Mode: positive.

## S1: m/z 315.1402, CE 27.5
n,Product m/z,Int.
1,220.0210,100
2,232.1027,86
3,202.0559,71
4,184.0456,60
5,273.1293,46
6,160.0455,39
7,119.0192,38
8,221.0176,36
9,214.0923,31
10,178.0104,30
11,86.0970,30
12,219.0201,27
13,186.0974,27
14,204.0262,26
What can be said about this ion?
Neutral losses: C2H2O to 273.1293, C5H7NO3 to 186.0974. Small ions: 86.0970 C5H12N+. Commonly read as 86.0970 (leucine or isoleucine immonium), though other structures fit. No formula scored well. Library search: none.

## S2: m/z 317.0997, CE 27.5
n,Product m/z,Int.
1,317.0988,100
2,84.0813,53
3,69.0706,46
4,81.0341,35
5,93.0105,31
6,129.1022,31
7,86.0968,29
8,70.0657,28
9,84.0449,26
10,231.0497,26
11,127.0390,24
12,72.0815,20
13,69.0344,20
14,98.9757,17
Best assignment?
Small ions: 129.1022 C6H13N2O+, 127.0390 C6H7O3+, 86.0968 C5H12N+, 84.0813 C5H10N+, 84.0449 C4H6NO+, 81.0341 C5H5O+, 70.0657 C4H8N+. Commonly read as 86.0968 (leucine or isoleucine immonium), 84.0813 (lysine or pipecolate immonium), 84.0449 (glutamate or glutamine fragment), though other structures fit. No formula scored well. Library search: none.

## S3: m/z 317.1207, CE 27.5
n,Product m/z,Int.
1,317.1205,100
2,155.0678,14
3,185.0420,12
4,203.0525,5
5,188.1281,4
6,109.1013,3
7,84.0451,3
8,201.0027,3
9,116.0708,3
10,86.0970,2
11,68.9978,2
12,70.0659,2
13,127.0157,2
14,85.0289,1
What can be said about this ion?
Neutral losses: C6H10O5 to 155.0678. Small ions: 116.0708 C5H10NO2+, 109.1013 C8H13+, 86.0970 C5H12N+, 85.0289 C4H5O2+, 84.0451 C4H6NO+. Commonly read as 86.0970 (leucine or isoleucine immonium), 84.0451 (glutamate or glutamine fragment), though other structures fit. No formula scored well. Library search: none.

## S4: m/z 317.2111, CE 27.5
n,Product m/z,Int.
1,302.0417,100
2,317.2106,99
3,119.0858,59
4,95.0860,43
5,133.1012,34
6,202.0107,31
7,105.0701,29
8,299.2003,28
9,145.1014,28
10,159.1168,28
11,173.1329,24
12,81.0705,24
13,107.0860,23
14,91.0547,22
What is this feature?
The ion is C20H29O3+.
Peak formulas, by exact mass: 317.2106 = C20H29O3+ (precursor); 299.2003 = C20H27O2+ (H2O lost); 173.1329 = C13H17+ (C7H12O3 lost); 159.1168 = C12H15+ (C8H14O3 lost); 145.1014 = C11H13+ (C9H16O3 lost); 133.1012 = C10H13+ (C10H16O3 lost); 119.0858 = C9H11+ (C11H18O3 lost); 107.0860 = C8H11+; 105.0701 = C8H9+; 95.0860 = C7H11+; 91.0547 = C7H7+; 81.0705 = C6H9+

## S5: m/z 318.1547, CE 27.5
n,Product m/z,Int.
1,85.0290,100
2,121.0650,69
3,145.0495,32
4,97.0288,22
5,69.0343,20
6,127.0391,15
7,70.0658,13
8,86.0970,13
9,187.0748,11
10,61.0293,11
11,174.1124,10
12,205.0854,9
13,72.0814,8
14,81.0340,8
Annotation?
Tentatively Salidroside, OCC1OC(OCCc2ccc(O)cc2)C(O)C(O)C1O or a related isomer (C14H20O7, [M+NH4]+). Class: Organooxygen compounds.
Peak formulas, by exact mass: 205.0854 = C12H13O3+ (C2H11NO4 lost); 187.0748 = C12H11O2+ (C2H13NO5 lost); 174.1124 = C8H16NO3+ (C6H8O4 lost); 145.0495 = C6H9O4+ (C8H15NO3 lost); 127.0391 = C6H7O3+ (C8H17NO4 lost); 121.0650 = C8H9O+ (C6H15NO6 lost); 97.0288 = C5H5O2+; 85.0290 = C4H5O2+; 81.0340 = C5H5O+; 69.0343 = C4H5O+; 61.0293 = C2H5O2+
Structure candidates for C14H20O7 [M+NH4]+, most likely first: Salidroside, OCC1OC(OCCc2ccc(O)cc2)C(O)C(O)C1O: 0.66; OCCc1ccc(OC2OC(CO)C(O)C(O)C2O)cc1: 0.09; other: 0.25

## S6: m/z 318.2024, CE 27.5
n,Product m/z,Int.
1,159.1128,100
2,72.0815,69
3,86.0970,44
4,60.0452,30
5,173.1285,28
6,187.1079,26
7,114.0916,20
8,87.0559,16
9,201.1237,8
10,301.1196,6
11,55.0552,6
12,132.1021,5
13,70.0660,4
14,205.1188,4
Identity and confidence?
Tentatively Ser-Val-Leu, CC(C)CC(NC(=O)C(NC(=O)C(N)CO)C(C)C)C(=O)O or a related isomer (C14H27N3O5, [M+H]+). Class: Carboxylic acids and derivatives.
Peak formulas, by exact mass: 201.1237 = C9H17N2O3+ (C5H11NO2 lost); 187.1079 = C8H15N2O3+ (C6H13NO2 lost); 173.1285 = C8H17N2O2+ (C6H11NO3 lost); 159.1128 = C7H15N2O2+ (C7H13NO3 lost); 132.1021 = C6H14NO2+ (C8H14N2O3 lost); 114.0916 = C6H12NO+; 87.0559 = C3H7N2O+; 86.0970 = C5H12N+; 72.0815 = C4H10N+; 70.0660 = C4H8N+; 60.0452 = C2H6NO+; 55.0552 = C4H7+
Structure candidates for C14H27N3O5 [M+H]+, most likely first: Ser-Val-Ile, CCC(C)C(NC(=O)C(NC(=O)C(N)CO)C(C)C)C(=O)O: 0.20; Ser-Val-Leu, CC(C)CC(NC(=O)C(NC(=O)C(N)CO)C(C)C)C(=O)O: 0.15; Ser-Leu-Val, CC(C)CC(NC(=O)C(N)CO)C(=O)NC(C(=O)O)C(C)C: 0.07; other: 0.58

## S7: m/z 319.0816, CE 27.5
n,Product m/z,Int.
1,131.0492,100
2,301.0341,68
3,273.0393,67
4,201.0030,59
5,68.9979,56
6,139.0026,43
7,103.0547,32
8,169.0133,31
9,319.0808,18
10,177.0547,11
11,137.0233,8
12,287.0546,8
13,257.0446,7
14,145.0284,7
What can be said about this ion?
Best ion formula, uncertain: C16H15O7+.
Peak formulas, by exact mass: 319.0808 = C16H15O7+ (precursor); 287.0546 = C15H11O6+ (CH4O lost); 273.0393 = C14H9O6+ (C2H6O lost); 257.0446 = C14H9O5+ (C2H6O2 lost); 201.0030 = C7H5O7+ (C9H10 lost); 177.0547 = C10H9O3+ (C6H6O4 lost); 169.0133 = C7H5O5+ (C9H10O2 lost); 145.0284 = C9H5O2+ (C7H10O5 lost); 137.0233 = C7H5O3+ (C9H10O4 lost); 131.0492 = C9H7O+ (C7H8O6 lost); 103.0547 = C8H7+; 68.9979 = C3HO2+

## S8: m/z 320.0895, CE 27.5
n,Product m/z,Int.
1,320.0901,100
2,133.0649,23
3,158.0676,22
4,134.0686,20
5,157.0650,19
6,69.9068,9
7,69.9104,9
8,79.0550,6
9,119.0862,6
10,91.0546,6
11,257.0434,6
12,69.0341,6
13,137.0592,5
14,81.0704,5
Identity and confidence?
Small ions: 119.0862 C9H11+, 91.0546 C7H7+, 81.0704 C6H9+, 69.0341 C4H5O+. Commonly read as 91.0546 (benzyl or tropylium), though other structures fit. No formula scored well. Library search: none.

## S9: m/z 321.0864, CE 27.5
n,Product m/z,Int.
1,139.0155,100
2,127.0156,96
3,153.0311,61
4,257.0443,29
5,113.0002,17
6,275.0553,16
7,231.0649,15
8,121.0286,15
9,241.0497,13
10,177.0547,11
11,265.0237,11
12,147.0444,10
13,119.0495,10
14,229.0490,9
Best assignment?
Neutral losses: C4H8 to 265.0237. No formula scored well. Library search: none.

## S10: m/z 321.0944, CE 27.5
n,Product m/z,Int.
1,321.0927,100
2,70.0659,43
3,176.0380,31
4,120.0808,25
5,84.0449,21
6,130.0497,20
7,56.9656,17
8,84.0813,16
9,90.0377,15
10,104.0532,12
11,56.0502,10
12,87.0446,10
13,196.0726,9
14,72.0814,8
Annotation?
Small ions: 130.0497 C5H8NO3+, 120.0808 C8H10N+, 87.0446 C4H7O2+, 84.0813 C5H10N+, 84.0449 C4H6NO+, 72.0814 C4H10N+. Commonly read as 120.0808 (phenylalanine immonium), 84.0813 (lysine or pipecolate immonium), 84.0449 (glutamate or glutamine fragment), though other structures fit. No formula scored well. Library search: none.

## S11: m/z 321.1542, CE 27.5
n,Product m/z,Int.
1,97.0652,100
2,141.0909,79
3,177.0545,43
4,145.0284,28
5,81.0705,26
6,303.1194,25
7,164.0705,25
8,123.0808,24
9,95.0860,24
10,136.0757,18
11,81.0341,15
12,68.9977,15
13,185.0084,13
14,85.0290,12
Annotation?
Neutral losses: C6H12O6 to 141.0909. Small ions: 141.0909 C8H13O2+, 136.0757 C8H10NO+, 123.0808 C8H11O+, 97.0652 C6H9O+, 95.0860 C7H11+, 85.0290 C4H5O2+, 81.0705 C6H9+, 81.0341 C5H5O+. Commonly read as 136.0757 (tyrosine immonium), though other structures fit. No formula scored well. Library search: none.

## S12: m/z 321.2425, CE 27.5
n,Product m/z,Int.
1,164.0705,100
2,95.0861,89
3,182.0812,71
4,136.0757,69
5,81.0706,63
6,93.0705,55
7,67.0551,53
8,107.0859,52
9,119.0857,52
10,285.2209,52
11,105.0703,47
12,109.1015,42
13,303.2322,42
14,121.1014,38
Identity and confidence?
C20H33O3+; most likely C20H32O3 as [M+H]+. No structure assigned.
Peak formulas, by exact mass: 303.2322 = C20H31O2+ (H2O lost); 285.2209 = C20H29O+ (2 H2O lost); 121.1014 = C9H13+; 119.0857 = C9H11+; 109.1015 = C8H13+; 107.0859 = C8H11+; 105.0703 = C8H9+; 95.0861 = C7H11+; 93.0705 = C7H9+; 81.0706 = C6H9+; 67.0551 = C5H7+

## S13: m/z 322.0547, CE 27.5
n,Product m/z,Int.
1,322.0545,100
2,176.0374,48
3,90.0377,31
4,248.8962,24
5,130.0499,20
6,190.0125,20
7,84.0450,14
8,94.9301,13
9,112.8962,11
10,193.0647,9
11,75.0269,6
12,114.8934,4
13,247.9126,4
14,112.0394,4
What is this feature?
Neutral losses: C5H8O4 to 190.0125. Small ions: 130.0499 C5H8NO3+, 112.0394 C5H6NO2+, 84.0450 C4H6NO+. Commonly read as 84.0450 (glutamate or glutamine fragment), though other structures fit. No formula scored well. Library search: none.

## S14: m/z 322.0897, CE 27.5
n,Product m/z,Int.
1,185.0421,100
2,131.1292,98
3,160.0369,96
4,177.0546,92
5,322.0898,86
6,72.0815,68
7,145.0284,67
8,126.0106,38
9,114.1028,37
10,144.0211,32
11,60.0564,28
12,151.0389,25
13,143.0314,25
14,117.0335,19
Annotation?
Best ion formula, uncertain: C13H17NNaO7+.
Peak formulas, by exact mass: 322.0898 = C13H17NNaO7+ (precursor); 185.0421 = C6H10NaO5+ (C7H7NO2 lost); 177.0546 = C10H9O3+ (C3H8NNaO4 lost); 160.0369 = C7H7NNaO2+ (C6H10O5 lost); 151.0389 = C8H7O3+ (C5H10NNaO4 lost); 145.0284 = C9H5O2+ (C4H12NNaO5 lost); 143.0314 = C4H8NaO4+ (C9H9NO3 lost); 117.0335 = C8H5O+; 72.0815 = C4H10N+

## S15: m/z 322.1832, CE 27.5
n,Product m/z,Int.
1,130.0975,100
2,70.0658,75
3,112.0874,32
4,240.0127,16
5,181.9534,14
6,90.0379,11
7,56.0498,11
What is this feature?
Small ions: 130.0975 C5H12N3O+, 112.0874 C5H10N3+, 56.0498 C3H6N+. No formula scored well. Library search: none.

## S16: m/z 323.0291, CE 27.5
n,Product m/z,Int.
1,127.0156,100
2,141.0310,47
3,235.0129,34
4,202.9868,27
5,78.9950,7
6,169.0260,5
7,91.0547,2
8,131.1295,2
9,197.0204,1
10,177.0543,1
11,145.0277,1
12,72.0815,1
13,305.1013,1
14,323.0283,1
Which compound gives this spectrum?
Tentative formulas, best first: C7H17O10P2+, score 0.82. Top candidate: [M+H]+ of C7H16O10P2. Under C7H17O10P2+: assigned ions: 235.0129 C4H13O7P2+, 202.9868 C3H9O6P2+, 169.0260 C4H10O5P+, 141.0310 C3H10O4P+, 127.0156 C2H8O4P+. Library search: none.

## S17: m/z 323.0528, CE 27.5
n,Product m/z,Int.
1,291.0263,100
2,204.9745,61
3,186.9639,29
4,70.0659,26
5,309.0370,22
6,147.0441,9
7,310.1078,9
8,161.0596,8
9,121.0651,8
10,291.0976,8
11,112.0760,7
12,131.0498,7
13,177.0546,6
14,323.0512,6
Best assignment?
Neutral losses: CH4O to 291.0263. Small ions: 121.0651 C8H9O+, 112.0760 C6H10NO+. No formula scored well. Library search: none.

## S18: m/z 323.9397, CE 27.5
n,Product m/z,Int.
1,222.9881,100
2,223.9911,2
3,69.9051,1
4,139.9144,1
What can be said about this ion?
Likely inorganic or metal-containing ion.

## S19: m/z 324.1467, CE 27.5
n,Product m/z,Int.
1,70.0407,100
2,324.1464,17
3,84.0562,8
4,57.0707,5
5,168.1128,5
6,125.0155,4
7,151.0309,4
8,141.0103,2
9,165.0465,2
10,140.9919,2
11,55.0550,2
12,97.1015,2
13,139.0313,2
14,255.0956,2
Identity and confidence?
C16H23ClN3O2+; most likely C16H22ClN3O2 as [M+H]+. No structure assigned. Class: Benzene and substituted derivatives.
Peak formulas, by exact mass: 324.1464 = C16H23ClN3O2+ (precursor); 168.1128 = C8H14N3O+ (C8H9ClO lost); 125.0155 = C7H6Cl+ (C9H17N3O2 lost); 84.0562 = C3H6N3+; 57.0707 = C4H9+
Structure candidates for C16H22ClN3O2 [M+H]+, most likely first: CC(C)(C)C(O)(CC(O)c1ccc(Cl)cc1)Cn1cncn1: 0.29; other: 0.71

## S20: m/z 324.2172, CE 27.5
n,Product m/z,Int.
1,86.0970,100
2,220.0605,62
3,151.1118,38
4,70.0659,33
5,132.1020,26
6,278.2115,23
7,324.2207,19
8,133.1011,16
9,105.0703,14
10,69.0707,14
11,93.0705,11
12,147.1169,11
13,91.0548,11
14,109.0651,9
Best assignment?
Tentatively JA-L-Ile, CCC=CCC1C(=O)CCC1CC(=O)NC(C(=O)O)C(C)CC or a related isomer (C18H29NO4, [M+H]+). Class: Carboxylic acids and derivatives.
Peak formulas, by exact mass: 324.2207 = C18H30NO4+ (precursor); 278.2115 = C17H28NO2+ (CH2O2 lost); 151.1118 = C10H15O+ (C8H15NO3 lost); 147.1169 = C11H15+ (C7H15NO4 lost); 133.1011 = C10H13+ (C8H17NO4 lost); 132.1020 = C6H14NO2+ (C12H16O2 lost); 109.0651 = C7H9O+; 105.0703 = C8H9+; 93.0705 = C7H9+; 91.0548 = C7H7+; 86.0970 = C5H12N+; 70.0659 = C4H8N+; 69.0707 = C5H9+
Structure candidates for C18H29NO4 [M+H]+, most likely first: JA-L-Ile, CCC=CCC1C(=O)CCC1CC(=O)NC(C(=O)O)C(C)CC: 0.52; CCC=CCC1C(=O)CCC1CC(=O)NC(CC(C)C)C(=O)O: 0.07; other: 0.41

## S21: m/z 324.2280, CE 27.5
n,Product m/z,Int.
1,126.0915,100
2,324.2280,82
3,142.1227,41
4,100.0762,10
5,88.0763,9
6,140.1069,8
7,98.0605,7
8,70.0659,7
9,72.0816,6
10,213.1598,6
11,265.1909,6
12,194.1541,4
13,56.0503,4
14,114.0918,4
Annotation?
Best ion formula, uncertain: C17H30N3O3+.
Peak formulas, by exact mass: 324.2280 = C17H30N3O3+ (precursor); 265.1909 = C15H25N2O2+ (C2H5NO lost); 213.1598 = C11H21N2O2+ (C6H9NO lost); 194.1541 = C12H20NO+ (C5H10N2O2 lost); 142.1227 = C8H16NO+ (C9H14N2O2 lost); 140.1069 = C8H14NO+ (C9H16N2O2 lost); 126.0915 = C7H12NO+ (C10H18N2O2 lost); 100.0762 = C5H10NO+; 98.0605 = C5H8NO+; 88.0763 = C4H10NO+; 72.0816 = C4H10N+; 70.0659 = C4H8N+

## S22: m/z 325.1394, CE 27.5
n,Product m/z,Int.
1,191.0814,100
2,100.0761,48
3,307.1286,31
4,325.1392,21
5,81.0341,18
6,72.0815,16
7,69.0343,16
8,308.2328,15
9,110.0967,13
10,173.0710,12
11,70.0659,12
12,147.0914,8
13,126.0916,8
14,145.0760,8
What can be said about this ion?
[M+H]+ of C15H20N2O6, probably Quinoxalinedione + 2Methyl +, Cc1cc2[nH]c(=O)c(=O)n(CC(O)C(O)C(O)CO)c2cc1C. Class: Diazanaphthalenes.
Peak formulas, by exact mass: 325.1392 = C15H21N2O6+ (precursor); 307.1286 = C15H19N2O5+ (H2O lost); 191.0814 = C10H11N2O2+ (C5H10O4 lost); 173.0710 = C10H9N2O+ (C5H12O5 lost); 147.0914 = C9H11N2+ (C6H10O6 lost); 145.0760 = C9H9N2+ (C6H12O6 lost); 126.0916 = C7H12NO+ (C8H9NO5 lost); 110.0967 = C7H12N+; 100.0761 = C5H10NO+; 81.0341 = C5H5O+; 72.0815 = C4H10N+; 70.0659 = C4H8N+; 69.0343 = C4H5O+
Structure candidates for C15H20N2O6 [M+H]+, most likely first: Quinoxalinedione + 2Methyl +, Cc1cc2[nH]c(=O)c(=O)n(CC(O)C(O)C(O)CO)c2cc1C: 0.71; other: 0.29

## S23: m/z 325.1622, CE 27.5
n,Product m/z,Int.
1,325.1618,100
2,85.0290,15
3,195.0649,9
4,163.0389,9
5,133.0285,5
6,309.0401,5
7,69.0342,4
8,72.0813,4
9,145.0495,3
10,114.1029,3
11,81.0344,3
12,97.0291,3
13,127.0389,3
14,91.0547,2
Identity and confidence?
Best ion formula, uncertain: C15H26NaO6+.
Peak formulas, by exact mass: 325.1618 = C15H26NaO6+ (precursor); 163.0389 = C9H7O3+ (C6H19NaO3 lost); 145.0495 = C6H9O4+ (C9H17NaO2 lost); 133.0285 = C8H5O2+ (C7H21NaO4 lost); 127.0389 = C6H7O3+ (C9H19NaO3 lost); 97.0291 = C5H5O2+; 91.0547 = C7H7+; 85.0290 = C4H5O2+; 81.0344 = C5H5O+; 69.0342 = C4H5O+

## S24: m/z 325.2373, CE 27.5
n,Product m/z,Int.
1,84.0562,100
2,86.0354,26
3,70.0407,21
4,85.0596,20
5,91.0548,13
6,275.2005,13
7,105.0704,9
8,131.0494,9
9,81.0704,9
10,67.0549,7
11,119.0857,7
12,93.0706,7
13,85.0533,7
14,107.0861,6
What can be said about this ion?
Best ion formula, uncertain: C19H33O4+.
Peak formulas, by exact mass: 275.2005 = C18H27O2+ (CH6O2 lost); 131.0494 = C9H7O+ (C10H26O3 lost); 119.0857 = C9H11+; 107.0861 = C8H11+; 105.0704 = C8H9+; 93.0706 = C7H9+; 91.0548 = C7H7+; 81.0704 = C6H9+; 67.0549 = C5H7+

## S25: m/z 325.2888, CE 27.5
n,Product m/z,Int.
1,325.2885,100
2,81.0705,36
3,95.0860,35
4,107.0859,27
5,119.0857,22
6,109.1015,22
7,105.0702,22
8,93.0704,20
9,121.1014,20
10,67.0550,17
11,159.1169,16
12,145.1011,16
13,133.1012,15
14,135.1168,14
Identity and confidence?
Tentative formulas, best first: C24H37+, score 0.86. Under C24H37+: main product ions: 159.1169 C12H15+, 145.1011 C11H13+, 135.1168 C10H15+, 133.1012 C10H13+, 121.1014 C9H13+, 119.0857 C9H11+, 109.1015 C8H13+, 107.0859 C8H11+, 105.0702 C8H9+, 95.0860 C7H11+, 93.0704 C7H9+, 81.0705 C6H9+, 67.0550 C5H7+. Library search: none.

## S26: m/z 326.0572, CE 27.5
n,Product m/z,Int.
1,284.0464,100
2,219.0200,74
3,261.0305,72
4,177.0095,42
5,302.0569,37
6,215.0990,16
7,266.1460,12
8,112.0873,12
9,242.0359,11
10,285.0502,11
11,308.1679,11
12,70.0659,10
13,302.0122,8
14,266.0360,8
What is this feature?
Neutral losses: C2H2O to 284.0464. Small ions: 112.0873 C5H10N3+. Tentative formulas, best first: C14H13N3NaO3S+, score 0.10. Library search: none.

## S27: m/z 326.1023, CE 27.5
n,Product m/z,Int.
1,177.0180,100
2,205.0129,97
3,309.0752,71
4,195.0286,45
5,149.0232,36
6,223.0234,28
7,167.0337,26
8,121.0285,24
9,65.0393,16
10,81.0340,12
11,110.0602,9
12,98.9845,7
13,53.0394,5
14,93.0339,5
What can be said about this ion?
Best ion formula, uncertain: C18H16NO5+.
Peak formulas, by exact mass: 309.0752 = C18H13O5+ (NH3 lost); 195.0286 = C9H7O5+ (C9H9N lost); 177.0180 = C9H5O4+ (C9H11NO lost); 167.0337 = C8H7O4+ (C10H9NO lost); 149.0232 = C8H5O3+ (C10H11NO2 lost); 121.0285 = C7H5O2+; 93.0339 = C6H5O+; 81.0340 = C5H5O+; 65.0393 = C5H5+; 53.0394 = C4H5+

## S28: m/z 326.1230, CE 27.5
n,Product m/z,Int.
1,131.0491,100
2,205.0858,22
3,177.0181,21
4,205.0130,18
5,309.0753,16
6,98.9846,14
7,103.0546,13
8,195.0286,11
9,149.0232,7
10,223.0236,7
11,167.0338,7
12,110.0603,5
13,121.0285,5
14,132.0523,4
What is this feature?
Best ion formula, uncertain: C15H20NO7+.
Peak formulas, by exact mass: 223.0236 = C10H7O6+ (C5H13NO lost); 205.0858 = C12H13O3+ (C3H7NO4 lost); 195.0286 = C9H7O5+ (C6H13NO2 lost); 177.0181 = C9H5O4+ (C6H15NO3 lost); 167.0338 = C8H7O4+ (C7H13NO3 lost); 149.0232 = C8H5O3+ (C7H15NO4 lost); 131.0491 = C9H7O+ (C6H13NO6 lost); 121.0285 = C7H5O2+; 110.0603 = C6H8NO+; 103.0546 = C8H7+

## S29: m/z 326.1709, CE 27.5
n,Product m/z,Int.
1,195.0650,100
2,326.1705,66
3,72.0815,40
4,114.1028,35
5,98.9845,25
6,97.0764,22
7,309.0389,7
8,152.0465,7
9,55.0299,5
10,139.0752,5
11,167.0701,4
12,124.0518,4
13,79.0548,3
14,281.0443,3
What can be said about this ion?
Tentatively 4-(diaminomethylideneamino)butyl 3,4,5-trimethoxybenzoate, COc1cc(C(=O)OCCCCN=C(N)N)cc(OC)c1OC (C15H23N3O5, [M+H]+). Class: Benzene and substituted derivatives.
Peak formulas, by exact mass: 326.1705 = C15H24N3O5+ (precursor); 195.0650 = C10H11O4+ (C5H13N3O lost); 152.0465 = C6H6N3O2+ (C9H18O3 lost); 139.0752 = C8H11O2+ (C7H13N3O3 lost); 114.1028 = C5H12N3+; 97.0764 = C5H9N2+; 72.0815 = C4H10N+; 55.0299 = C2H3N2+
Structure candidates for C15H23N3O5 [M+H]+, most likely first: 4-(diaminomethylideneamino)butyl 3,4,5-trimethoxybenzoate, COc1cc(C(=O)OCCCCN=C(N)N)cc(OC)c1OC: 0.67; other: 0.33

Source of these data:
Study organism: Scutellaria barbata
Mass spectrometer: Q Exactive
Data set: Reference metabolome of Scutellaria barbata, several tissues, redundant spectra removed
